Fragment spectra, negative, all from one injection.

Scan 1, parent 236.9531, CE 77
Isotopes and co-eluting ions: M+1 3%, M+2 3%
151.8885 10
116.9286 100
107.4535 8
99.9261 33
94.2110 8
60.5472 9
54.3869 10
Reads as inorganic or metal-containing ion. This scan alone may not settle the call. (p = 0.78). RT 0.6 min.

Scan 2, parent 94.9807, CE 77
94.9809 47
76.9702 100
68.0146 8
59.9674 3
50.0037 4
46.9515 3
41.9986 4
The ion is CH3O3S-. This scan alone may not settle the call. (p = 0.93). RT 0.6 min.
Peak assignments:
94.9809: CH3O3S- (precursor)
76.9702: CHO2S- (loss of H2O)
Chance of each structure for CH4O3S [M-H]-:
Methanesulfonic acid, CS(=O)(=O)O (0.26)
C=S(=O)(O)O (0.03)
other (0.71)

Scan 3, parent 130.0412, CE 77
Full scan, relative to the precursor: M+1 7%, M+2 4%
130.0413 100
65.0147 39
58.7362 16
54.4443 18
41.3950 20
The ion is C7H4N3-. This scan alone may not settle the call. RT 0.6 min.

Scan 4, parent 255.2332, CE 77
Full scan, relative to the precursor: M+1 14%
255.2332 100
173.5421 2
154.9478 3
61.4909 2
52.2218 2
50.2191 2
The ion is C16H31O2-. This scan alone may not settle the call. RT 0.6 min.

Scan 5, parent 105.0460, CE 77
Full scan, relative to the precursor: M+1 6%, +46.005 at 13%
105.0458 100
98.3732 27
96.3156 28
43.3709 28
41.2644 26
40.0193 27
The ion is C6H5N2-. This scan alone may not settle the call. RT 0.7 min.

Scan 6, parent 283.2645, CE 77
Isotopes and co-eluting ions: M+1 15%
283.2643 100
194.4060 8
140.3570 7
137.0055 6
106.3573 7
The ion is C18H35O2-. This scan alone may not settle the call. RT 0.6 min.

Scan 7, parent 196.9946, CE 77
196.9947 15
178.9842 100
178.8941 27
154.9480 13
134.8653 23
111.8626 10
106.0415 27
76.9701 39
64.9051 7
Reads as inorganic or metal-containing ion. This scan alone may not settle the call. (p = 0.78) The spectrum may be mixed. RT 0.6 min.

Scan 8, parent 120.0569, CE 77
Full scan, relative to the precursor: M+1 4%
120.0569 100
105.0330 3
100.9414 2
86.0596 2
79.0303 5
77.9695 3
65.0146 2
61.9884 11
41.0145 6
The ion is C6H6N3-. RT 0.7 min.

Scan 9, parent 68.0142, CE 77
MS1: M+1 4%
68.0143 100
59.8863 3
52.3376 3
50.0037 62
Likely formula C3H3NO ([M-H]-, ion C3H2NO-). This scan alone may not settle the call. (p = 0.90). RT 0.7 min.
Peak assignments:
68.0143: C3H2NO- (precursor)
50.0037: C3N- (loss of H2O)
Chance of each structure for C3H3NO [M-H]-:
Propiolamide, C#CC(N)=O (0.09)
3-oxopropanenitrile, N#CCC=O (0.07)
2-aminocycloprop-2-en-1-one, Nc1cc1=O (0.06)
Acetyl cyanide, CC(=O)C#N (0.05)
other (0.73)

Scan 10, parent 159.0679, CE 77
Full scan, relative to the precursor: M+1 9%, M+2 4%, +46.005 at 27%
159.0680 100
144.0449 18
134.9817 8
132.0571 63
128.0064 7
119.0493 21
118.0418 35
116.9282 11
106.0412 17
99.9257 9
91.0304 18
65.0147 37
Likely formula C8H8N4 ([M-H]-, ion C8H7N4-). (p = 0.75). RT 0.7 min.
Peak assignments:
159.0680: C8H7N4- (precursor)
144.0449: C7H4N4-•
132.0571: C7H6N3- (loss of HCN)
119.0493: C6H5N3-•
118.0418: C6H4N3- (loss of C2H3N)
106.0412: C5H4N3- (loss of C3H3N)
91.0304: C5H3N2- (loss of C3H4N2)
65.0147: C3HN2- (loss of C5H6N2)

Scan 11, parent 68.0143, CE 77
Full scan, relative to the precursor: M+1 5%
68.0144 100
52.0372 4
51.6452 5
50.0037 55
Likely formula C3H3NO ([M-H]-, ion C3H2NO-). This scan alone may not settle the call. (p = 0.85). RT 0.6 min.
Peak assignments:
68.0144: C3H2NO- (precursor)
50.0037: C3N- (loss of H2O)

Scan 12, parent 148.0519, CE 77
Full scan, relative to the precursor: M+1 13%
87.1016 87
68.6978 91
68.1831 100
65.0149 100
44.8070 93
The ion is C7H6N3O-. This scan alone may not settle the call. Some main peaks are unassigned, so the spectrum may be mixed. RT 0.6 min.

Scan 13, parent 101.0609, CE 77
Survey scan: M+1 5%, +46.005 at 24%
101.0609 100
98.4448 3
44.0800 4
The ion is C5H9O2-. This scan alone may not settle the call. RT 0.7 min.

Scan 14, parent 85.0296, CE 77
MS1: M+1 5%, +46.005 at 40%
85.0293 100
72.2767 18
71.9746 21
The ion is C4H5O2-. This scan alone may not settle the call. RT 0.6 min.

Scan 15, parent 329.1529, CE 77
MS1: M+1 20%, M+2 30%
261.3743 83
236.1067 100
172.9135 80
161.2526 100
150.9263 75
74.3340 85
Best ion formula, uncertain: C17H26ClO4-. Some main peaks are unassigned, so the spectrum may be mixed. RT 0.7 min.

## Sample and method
Organism or sample type: Escherichia coli
Instrument: Thermo Orbitrap Exploris 240
Time: 4 h
Dose: 4x MIC
Strain: clinical isolate
Material: bacterial cell pellet
Study: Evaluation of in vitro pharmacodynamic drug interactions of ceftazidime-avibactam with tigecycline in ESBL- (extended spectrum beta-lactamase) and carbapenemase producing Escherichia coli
